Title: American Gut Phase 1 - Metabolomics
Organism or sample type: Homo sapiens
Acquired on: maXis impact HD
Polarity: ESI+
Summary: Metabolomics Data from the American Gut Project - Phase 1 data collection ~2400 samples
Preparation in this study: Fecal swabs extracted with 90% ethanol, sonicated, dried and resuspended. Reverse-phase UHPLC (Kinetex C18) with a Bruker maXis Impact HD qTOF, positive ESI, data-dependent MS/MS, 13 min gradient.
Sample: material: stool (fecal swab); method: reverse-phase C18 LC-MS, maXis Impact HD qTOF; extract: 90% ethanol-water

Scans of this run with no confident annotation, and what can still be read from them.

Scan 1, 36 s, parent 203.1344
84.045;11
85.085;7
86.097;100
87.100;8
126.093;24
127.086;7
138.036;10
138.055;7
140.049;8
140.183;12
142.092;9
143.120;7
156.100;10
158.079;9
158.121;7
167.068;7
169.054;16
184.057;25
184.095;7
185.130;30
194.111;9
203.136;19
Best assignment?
Small ions: 86.097 C5H12N+. Formula: undetermined. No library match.

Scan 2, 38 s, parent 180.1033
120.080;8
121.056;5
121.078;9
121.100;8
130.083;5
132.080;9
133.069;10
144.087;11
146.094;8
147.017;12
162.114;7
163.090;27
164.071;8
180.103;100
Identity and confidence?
Small ions: 120.080 C8H10N+. Formula: undetermined. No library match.

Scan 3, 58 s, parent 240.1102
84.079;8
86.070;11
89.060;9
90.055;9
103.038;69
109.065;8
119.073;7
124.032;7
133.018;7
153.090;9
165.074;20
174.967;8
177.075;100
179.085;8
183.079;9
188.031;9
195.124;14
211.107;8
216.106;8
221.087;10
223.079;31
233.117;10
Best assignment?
Small ions: 109.065 C7H9O+, 103.038 C4H7O3+, 90.055 C3H8NO2+, 89.060 C4H9O2+, 86.070 C3H8N3+. Formula: undetermined. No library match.

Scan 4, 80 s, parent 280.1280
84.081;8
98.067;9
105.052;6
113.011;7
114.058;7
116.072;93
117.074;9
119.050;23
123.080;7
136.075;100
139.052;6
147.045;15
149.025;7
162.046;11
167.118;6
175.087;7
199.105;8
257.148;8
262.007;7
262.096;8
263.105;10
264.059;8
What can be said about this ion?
Small ions: 167.118 C9H15N2O+, 84.081 C5H10N+. Formula: undetermined. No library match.

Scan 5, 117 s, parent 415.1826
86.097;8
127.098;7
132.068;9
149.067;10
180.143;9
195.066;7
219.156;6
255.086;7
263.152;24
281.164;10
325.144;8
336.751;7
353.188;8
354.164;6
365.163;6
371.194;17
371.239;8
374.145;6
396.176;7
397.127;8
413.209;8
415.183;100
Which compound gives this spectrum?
Neutral losses: CO2 to 371.194. Small ions: 86.097 C5H12N+. Formula: undetermined. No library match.

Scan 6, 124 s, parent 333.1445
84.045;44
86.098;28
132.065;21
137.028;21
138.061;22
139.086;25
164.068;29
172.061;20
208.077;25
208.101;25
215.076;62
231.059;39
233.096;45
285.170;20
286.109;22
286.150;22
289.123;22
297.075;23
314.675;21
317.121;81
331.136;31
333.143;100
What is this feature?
Small ions: 132.065 C5H10NO3+, 84.045 C4H6NO+. Formula: undetermined. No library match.

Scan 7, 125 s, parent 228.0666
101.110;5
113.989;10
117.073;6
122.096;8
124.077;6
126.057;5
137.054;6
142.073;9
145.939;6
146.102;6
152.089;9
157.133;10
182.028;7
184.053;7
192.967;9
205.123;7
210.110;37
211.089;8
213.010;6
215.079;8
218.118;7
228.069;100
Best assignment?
Small ions: 122.096 C8H12N+. Formula: undetermined. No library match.

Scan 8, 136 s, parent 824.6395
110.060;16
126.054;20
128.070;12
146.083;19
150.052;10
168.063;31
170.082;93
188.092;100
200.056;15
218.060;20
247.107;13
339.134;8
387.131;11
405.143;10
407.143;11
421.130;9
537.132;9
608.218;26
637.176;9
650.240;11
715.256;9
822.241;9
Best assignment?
Small ions: 170.082 C8H12NO3+, 110.060 C6H8NO+. Formula: undetermined. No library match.

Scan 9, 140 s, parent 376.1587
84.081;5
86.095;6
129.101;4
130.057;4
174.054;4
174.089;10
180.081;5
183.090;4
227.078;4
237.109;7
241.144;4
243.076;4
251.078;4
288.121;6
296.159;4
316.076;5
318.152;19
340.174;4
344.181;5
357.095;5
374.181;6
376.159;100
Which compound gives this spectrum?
Small ions: 84.081 C5H10N+. Formula: undetermined. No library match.

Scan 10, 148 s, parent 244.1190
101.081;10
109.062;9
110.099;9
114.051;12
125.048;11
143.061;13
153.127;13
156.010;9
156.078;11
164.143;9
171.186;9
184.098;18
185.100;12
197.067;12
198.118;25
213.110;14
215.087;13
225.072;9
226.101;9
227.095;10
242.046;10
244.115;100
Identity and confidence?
Neutral losses: C2H4O2 to 184.098. Small ions: 164.143 C11H18N+. Formula: undetermined. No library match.

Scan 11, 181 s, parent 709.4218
87.044;4 C4H7O2+
89.061;36
101.060;7 C5H9O2+
103.039;3 C4H7O3+
133.087;51
134.091;4
145.086;5 C7H13O3+
175.098;2
177.082;3
177.112;27 C8H17O4+
189.113;6
215.121;2
221.141;7
233.138;4 C11H21O5+
239.150;7
265.166;4
277.162;4
283.179;5
339.206;3
603.371;3
706.238;3
709.423;100 C31H65O17+ (precursor)
What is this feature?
Tentative composition C31H65O17+. Another ion of the same compound would help confirm this.

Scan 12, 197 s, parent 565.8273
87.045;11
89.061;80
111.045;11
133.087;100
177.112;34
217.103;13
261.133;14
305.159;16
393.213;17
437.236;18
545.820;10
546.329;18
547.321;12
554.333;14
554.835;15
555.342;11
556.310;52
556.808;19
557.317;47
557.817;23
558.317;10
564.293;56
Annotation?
Neutral losses: HF to 545.820. Small ions: 111.045 C6H7O2+. Formula: undetermined. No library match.

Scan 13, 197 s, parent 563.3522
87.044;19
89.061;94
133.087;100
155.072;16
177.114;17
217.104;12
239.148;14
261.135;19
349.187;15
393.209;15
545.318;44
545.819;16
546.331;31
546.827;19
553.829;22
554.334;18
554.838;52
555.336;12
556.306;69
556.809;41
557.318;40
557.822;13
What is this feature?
Small ions: 87.044 C4H7O2+. Formula: undetermined. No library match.

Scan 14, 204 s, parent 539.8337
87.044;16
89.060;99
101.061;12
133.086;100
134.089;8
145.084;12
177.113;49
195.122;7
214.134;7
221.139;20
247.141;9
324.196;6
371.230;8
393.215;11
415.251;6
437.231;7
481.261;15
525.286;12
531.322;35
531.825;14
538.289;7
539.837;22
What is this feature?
Small ions: 89.060 C4H9O2+, 87.044 C4H7O2+. Formula: undetermined. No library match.

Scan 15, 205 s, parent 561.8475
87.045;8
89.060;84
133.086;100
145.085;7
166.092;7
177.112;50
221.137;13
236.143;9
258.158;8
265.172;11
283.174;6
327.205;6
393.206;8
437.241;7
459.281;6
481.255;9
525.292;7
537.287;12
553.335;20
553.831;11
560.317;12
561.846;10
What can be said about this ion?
Small ions: 89.060 C4H9O2+, 87.045 C4H7O2+. Formula: undetermined. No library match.

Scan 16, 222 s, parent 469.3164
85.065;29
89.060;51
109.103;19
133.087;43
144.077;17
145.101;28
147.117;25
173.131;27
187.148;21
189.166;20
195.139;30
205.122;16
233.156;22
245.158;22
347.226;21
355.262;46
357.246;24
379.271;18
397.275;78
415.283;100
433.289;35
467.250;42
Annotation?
Tentative composition C26H45O7+.

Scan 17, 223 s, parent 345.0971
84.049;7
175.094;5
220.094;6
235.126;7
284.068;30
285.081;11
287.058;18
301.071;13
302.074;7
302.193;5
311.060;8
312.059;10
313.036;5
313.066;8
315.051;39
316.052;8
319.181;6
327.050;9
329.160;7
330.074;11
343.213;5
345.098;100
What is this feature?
Likely formula C18H16O7 ([M+H]+, ion C18H17O7+).

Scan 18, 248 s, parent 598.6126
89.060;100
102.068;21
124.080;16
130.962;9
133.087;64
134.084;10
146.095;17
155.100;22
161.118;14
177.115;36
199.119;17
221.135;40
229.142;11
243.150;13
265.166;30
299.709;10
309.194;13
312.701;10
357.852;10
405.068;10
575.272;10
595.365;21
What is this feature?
Tentative composition C38H80NO3+.

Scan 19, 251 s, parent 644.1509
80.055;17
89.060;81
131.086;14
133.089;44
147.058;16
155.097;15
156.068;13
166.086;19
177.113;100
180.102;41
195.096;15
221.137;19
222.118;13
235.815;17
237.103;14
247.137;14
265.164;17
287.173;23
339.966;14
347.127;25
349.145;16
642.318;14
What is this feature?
Small ions: 131.086 C10H11+, 89.060 C4H9O2+. Formula: undetermined. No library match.

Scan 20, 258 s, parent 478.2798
161.131;14
171.116;16 C13H15+
217.121;11 C14H17O2+
225.126;11 C16H17O+
239.142;15 C17H19O+
273.186;17 C18H25O2+
303.161;27
328.196;12
337.218;17
343.192;11
345.220;16 C25H29O+
355.225;93 C23H31O3+
356.228;18
367.189;12 C23H27O4+
383.224;13
385.196;33
425.233;40 C26H33O5+ (2 H2O + NH3 lost)
426.241;15 C26H34O5+•
443.239;30 C26H35O6+ (H2O + NH3 lost)
461.253;100 C26H37O7+ (NH3 lost)
462.256;31
463.254;13 C25H37NO7+•
What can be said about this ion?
Likely formula C26H36O7 ([M+NH4]+, ion C26H40NO7+).

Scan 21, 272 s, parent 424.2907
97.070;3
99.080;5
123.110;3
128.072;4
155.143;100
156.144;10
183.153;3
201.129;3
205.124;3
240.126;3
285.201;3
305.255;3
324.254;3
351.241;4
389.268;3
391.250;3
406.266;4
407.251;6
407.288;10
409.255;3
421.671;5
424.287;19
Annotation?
Tentative formulas, best first: C20H42NO8+ (48% of fragment height). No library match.

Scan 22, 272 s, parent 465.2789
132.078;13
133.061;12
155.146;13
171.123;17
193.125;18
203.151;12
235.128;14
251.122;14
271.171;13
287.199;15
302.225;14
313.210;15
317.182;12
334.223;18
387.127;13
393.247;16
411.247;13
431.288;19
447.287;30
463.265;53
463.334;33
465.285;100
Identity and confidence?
Neutral losses: 3 H2O to 411.247. Formula: undetermined. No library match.
